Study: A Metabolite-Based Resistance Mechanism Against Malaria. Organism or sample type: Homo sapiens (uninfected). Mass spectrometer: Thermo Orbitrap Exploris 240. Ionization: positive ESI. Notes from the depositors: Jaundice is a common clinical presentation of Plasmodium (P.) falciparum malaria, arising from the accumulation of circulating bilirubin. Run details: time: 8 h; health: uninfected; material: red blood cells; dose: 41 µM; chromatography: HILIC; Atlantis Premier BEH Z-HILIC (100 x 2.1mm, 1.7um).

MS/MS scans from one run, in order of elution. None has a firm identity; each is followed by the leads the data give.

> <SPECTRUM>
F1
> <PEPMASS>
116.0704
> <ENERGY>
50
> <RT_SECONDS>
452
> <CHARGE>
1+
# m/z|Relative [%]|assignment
47.937|3|
70.065|100|C4H8N+ loss of CH2O2
72.081|4|C4H10N+ loss of CO2
116.070|32|C5H10NO2+ precursor
Ion C5H10NO2+, likely [M+H]+ of C5H9NO2; structure open. Estimated probability 0.77.
Candidates for C5H9NO2 [M+H]+, with the chance of each: Proline, O=C(O)C1CCCN1: 37%; none of these: 63%

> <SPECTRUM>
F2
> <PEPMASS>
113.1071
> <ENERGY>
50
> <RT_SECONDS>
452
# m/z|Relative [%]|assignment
70.065|21|C4H8N+ loss of C2H5N
96.081|24|C6H10N+ loss of NH3
110.115|4|
113.107|100|C6H13N2+ precursor
Ion C6H13N2+, likely [M+H]+ of C6H12N2; structure open. Estimated probability 0.90.

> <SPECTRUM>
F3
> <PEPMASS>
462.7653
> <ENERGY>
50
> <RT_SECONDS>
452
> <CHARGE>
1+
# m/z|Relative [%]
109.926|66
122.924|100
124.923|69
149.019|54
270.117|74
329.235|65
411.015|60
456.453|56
Reads as inorganic or metal-containing ion. This scan alone may not settle the call. Estimated probability 0.78.

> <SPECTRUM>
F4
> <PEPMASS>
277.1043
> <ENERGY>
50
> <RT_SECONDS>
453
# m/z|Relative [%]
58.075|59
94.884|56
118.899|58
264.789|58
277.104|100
Best ion formula, uncertain: C10H22KO6+. This ion alone may not settle the call. Some main peaks are unassigned, so the spectrum may be mixed.

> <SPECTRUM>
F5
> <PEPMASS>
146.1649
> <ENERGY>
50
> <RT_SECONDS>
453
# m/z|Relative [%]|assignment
45.933|7|
47.018|7|
58.065|14|C3H8N+ loss of C4H12N2
60.081|12|C3H10N+ loss of C4H10N2
72.081|100|C4H10N+ loss of C3H10N2
87.044|9|
112.112|18|
[M+H]+ of C7H19N3; probably spermidine, NCCCCNCCCN or a near isomer. Estimated probability 0.82.
Candidates for C7H19N3 [M+H]+, with the chance of each: spermidine, NCCCCNCCCN: 48%; none of these: 52%

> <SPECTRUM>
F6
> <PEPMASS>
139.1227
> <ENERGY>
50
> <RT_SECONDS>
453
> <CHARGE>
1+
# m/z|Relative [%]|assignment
92.110|19|
98.097|11|C6H12N+ loss of C2H3N
111.092|8|C6H11N2+ loss of C2H4
139.123|100|C8H15N2+ precursor
Ion formula C8H15N2+; adduct and structure open. Estimated probability 0.99.

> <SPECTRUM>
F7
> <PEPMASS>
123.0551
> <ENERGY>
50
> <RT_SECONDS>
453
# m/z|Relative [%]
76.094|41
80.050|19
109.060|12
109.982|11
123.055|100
Best ion formula, uncertain: C6H7N2O+. The spectrum may be mixed.

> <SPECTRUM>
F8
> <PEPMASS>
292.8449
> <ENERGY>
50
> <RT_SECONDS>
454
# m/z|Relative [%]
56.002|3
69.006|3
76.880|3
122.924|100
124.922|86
Reads as inorganic or metal-containing ion. Estimated probability 0.65.
